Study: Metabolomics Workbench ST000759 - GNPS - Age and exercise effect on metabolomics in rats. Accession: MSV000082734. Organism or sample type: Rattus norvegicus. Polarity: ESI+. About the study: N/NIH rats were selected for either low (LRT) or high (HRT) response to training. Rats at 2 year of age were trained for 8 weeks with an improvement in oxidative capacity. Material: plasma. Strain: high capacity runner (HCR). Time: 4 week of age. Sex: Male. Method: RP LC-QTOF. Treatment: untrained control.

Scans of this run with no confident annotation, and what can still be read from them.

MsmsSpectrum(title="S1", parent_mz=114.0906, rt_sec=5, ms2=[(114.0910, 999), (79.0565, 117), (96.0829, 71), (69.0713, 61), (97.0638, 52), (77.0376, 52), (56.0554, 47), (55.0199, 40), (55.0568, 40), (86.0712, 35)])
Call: Tentative composition C6H12NO+. This spectrum alone may not be enough to confirm it.

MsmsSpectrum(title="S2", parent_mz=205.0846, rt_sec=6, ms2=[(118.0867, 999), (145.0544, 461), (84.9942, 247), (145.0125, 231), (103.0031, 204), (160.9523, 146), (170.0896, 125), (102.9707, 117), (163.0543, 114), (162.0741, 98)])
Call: No confident match or formula.

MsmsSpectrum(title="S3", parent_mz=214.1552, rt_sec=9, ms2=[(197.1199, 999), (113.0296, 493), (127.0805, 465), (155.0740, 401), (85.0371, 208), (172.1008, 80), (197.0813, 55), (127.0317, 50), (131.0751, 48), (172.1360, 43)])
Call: Tentative composition C10H20N3O2+. This scan alone may not settle the call. Some main peaks are unassigned, so the spectrum may be mixed.

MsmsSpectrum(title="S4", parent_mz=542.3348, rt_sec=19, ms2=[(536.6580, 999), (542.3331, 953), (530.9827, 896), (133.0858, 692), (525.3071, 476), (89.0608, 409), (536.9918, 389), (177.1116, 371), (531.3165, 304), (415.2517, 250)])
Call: Fragments with one fitting formula: 89.0608 C4H9O2+.

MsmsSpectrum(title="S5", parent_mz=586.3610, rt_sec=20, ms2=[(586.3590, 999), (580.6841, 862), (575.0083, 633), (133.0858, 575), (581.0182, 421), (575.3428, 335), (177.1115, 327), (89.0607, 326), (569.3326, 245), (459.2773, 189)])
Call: Fragments with one fitting formula: 89.0607 C4H9O2+.

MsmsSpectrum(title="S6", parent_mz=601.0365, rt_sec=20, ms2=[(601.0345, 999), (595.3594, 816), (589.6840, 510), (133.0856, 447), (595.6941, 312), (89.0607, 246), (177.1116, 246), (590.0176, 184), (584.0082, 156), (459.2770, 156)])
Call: Fragments with one fitting formula: 89.0607 C4H9O2+.

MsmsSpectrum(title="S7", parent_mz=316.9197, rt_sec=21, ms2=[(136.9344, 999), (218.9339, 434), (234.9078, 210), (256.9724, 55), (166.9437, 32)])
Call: Likely inorganic or metal-containing ion.

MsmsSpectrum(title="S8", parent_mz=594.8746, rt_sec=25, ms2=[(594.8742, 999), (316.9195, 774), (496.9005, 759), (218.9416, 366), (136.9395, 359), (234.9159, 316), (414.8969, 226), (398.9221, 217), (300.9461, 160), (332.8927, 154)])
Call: Likely inorganic or metal-containing ion.

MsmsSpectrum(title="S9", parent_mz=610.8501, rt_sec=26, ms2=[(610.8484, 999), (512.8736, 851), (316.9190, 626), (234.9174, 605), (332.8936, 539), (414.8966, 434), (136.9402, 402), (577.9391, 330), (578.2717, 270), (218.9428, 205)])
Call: Likely inorganic or metal-containing ion.

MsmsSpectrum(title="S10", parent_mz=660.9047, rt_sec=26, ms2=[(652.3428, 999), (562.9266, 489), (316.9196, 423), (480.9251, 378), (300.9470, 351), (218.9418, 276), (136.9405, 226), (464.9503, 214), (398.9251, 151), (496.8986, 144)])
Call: Likely inorganic or metal-containing ion.

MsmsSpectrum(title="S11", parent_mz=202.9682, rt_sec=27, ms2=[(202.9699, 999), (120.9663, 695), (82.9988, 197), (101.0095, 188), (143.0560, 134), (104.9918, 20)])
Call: Probably not a sample metabolite as such: salt cluster ion, C4H6O4Na2K+.

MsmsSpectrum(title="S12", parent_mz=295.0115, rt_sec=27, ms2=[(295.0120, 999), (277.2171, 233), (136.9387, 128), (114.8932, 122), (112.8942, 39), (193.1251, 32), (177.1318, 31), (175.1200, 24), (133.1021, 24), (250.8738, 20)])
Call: Likely inorganic or metal-containing ion. This scan alone may not settle the call.

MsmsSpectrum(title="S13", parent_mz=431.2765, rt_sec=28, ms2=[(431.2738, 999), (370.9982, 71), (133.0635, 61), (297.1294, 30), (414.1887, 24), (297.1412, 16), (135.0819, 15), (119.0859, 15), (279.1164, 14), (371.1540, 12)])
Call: Fragments with one fitting formula: 119.0859 C9H11+.

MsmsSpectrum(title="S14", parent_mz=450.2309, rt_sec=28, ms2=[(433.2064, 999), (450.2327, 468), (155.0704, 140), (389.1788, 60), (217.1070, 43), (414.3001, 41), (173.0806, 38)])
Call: Likely 1,4,7,14,17,20-hexaoxacyclohexacosane-8,13,21,26-tetrone, O=C1CCCCC(=O)OCCOCCOC(=O)CCCCC(=O)OCCOCCO1 (C20H32O10, [M+NH4]+). Likely class: Carboxylic acids and derivatives.
Ranked candidates for C20H32O10 [M+NH4]+: 1,4,7,14,17,20-hexaoxacyclohexacosane-8,13,21,26-tetrone, O=C1CCCCC(=O)OCCOCCOC(=O)CCCCC(=O)OCCOCCO1, p=0.74 | other, p=0.26
Peak assignments: 155.0704 C8H11O3+ | 217.1070 C10H17O5+ | 389.1788 C18H29O9+ | 433.2064 C20H33O10+ | 450.2327 precursor

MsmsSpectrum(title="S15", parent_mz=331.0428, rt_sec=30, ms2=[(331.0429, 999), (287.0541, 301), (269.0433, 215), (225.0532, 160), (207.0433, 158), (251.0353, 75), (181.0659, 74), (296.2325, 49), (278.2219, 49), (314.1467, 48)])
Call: Neutral losses: CO2 to 287.0541. Ranked ion formulas (unconfirmed): C10H12N4O7P+, score 0.31.

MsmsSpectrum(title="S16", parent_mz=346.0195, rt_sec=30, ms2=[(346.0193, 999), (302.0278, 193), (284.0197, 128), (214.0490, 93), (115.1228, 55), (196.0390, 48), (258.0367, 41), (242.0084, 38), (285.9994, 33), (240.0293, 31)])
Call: Likely metal adduct ion.

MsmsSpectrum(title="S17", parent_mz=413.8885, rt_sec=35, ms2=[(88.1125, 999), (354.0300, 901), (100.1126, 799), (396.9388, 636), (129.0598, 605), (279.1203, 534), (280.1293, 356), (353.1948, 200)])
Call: Fragments with one fitting formula: 100.1126 C6H14N+, 88.1125 C5H14N+.

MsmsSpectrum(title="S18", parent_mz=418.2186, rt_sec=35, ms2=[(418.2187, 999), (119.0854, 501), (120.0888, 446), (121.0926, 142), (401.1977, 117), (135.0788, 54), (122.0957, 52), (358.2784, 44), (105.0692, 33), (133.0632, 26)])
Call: Fragments with one fitting formula: 119.0854 C9H11+, 105.0692 C8H9+.

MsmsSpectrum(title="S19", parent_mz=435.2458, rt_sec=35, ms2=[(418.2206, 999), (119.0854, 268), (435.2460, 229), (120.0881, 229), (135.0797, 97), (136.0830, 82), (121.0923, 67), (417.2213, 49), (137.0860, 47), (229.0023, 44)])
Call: Neutral losses: NH3 to 418.2206. Fragments with one fitting formula: 119.0854 C9H11+.

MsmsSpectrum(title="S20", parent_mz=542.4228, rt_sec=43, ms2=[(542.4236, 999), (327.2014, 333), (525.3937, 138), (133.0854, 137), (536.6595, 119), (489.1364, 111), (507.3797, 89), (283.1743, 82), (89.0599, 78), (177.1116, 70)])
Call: Fragments with one fitting formula: 89.0599 C4H9O2+.

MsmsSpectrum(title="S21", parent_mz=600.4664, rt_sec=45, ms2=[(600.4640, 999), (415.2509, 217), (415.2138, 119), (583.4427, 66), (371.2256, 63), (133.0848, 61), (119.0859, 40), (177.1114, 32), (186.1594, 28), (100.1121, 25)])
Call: Neutral losses: NH3 to 583.4427. Fragments with one fitting formula: 119.0859 C9H11+, 100.1121 C6H14N+.

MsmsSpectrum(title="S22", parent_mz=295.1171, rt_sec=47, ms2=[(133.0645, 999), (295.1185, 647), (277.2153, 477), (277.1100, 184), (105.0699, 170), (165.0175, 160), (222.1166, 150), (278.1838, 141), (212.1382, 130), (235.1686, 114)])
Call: Tentative composition C15H19O6+.

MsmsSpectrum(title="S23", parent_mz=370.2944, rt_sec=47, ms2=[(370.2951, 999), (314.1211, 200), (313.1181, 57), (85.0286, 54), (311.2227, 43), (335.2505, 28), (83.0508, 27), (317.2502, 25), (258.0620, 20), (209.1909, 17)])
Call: Tentative composition C21H40NO4+. This scan alone may not settle the call.

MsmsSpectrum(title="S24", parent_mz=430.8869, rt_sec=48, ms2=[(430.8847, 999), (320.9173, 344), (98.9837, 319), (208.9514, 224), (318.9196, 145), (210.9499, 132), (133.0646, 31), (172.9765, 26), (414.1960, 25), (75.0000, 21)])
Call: Likely inorganic or metal-containing ion.

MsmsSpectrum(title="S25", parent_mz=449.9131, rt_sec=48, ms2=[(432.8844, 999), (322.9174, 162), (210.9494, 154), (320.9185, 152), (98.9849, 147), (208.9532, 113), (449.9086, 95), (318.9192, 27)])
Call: Likely inorganic or metal-containing ion.

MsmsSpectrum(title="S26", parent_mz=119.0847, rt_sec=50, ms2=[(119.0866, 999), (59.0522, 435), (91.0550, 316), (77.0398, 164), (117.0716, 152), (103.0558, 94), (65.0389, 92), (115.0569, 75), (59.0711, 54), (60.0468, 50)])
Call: The ion is C9H11+. May be an in-source fragment.

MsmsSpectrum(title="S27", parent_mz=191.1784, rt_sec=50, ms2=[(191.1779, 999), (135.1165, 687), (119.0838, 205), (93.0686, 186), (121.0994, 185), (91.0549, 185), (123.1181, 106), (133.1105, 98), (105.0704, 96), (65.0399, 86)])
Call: Neutral losses: C4H8 to 135.1165. Fragments with one fitting formula: 135.1165 C10H15+, 105.0704 C8H9+, 91.0549 C7H7+. Ranked ion formulas (unconfirmed): C14H23+, score 0.30.

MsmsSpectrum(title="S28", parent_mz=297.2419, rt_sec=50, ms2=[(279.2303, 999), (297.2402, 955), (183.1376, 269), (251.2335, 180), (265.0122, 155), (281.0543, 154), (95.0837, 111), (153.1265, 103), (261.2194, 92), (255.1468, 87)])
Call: Unassigned.

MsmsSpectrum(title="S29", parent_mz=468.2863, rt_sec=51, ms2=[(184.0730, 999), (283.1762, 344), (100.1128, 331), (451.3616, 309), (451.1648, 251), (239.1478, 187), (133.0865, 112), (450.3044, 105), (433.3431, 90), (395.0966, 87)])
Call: Fragments with one fitting formula: 133.0865 C6H13O3+, 100.1128 C6H14N+.

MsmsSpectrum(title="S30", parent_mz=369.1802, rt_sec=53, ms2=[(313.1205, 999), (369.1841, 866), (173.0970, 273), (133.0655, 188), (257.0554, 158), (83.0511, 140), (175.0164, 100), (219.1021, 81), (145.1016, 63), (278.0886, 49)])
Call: Neutral losses: C4H8 to 313.1205. Fragments with one fitting formula: 145.1016 C11H13+.

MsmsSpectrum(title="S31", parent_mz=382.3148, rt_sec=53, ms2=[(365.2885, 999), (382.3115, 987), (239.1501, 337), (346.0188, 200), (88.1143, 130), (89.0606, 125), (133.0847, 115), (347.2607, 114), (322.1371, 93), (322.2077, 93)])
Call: Neutral losses: NH3 to 365.2885. Fragments with one fitting formula: 89.0606 C4H9O2+.

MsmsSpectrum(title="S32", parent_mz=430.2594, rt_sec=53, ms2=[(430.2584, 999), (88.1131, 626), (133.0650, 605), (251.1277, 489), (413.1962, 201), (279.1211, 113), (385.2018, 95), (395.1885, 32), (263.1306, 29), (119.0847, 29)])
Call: Neutral losses: C2H7N to 385.2018. Fragments with one fitting formula: 88.1131 C5H14N+. Ranked ion formulas (unconfirmed): C25H36NO5+, score 0.19.

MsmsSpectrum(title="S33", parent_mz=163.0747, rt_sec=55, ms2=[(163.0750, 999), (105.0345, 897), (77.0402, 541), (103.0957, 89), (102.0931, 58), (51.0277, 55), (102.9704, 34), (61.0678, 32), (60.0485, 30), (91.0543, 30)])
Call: Tentative composition C10H11O2+. This spectrum alone may not be enough to confirm it.
Ranked candidates for C10H10O2 [M+H]+: [6-(2-methoxyethenyl)cyclohexa-2,4-dien-1-ylidene]methanone, COC=CC1C=CC=CC1=C=O, p=0.08 | 1-(7-methoxycyclohepta-1,3,4,6-tetraen-1-yl)ethanone, COC1=CC=C=CC=C1C(C)=O, p=0.07 | Benzoylacetone, CC(=O)CC(=O)c1ccccc1, p=0.05 | other, p=0.80
Peak assignments: 105.0345 C7H5O+ | 163.0750 precursor

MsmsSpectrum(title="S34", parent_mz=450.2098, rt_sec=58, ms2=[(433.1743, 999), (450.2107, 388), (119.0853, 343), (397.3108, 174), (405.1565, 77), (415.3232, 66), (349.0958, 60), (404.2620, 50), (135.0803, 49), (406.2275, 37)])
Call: Fragments with one fitting formula: 119.0853 C9H11+. Ranked ion formulas (unconfirmed): C23H32NO8+, score 0.26.
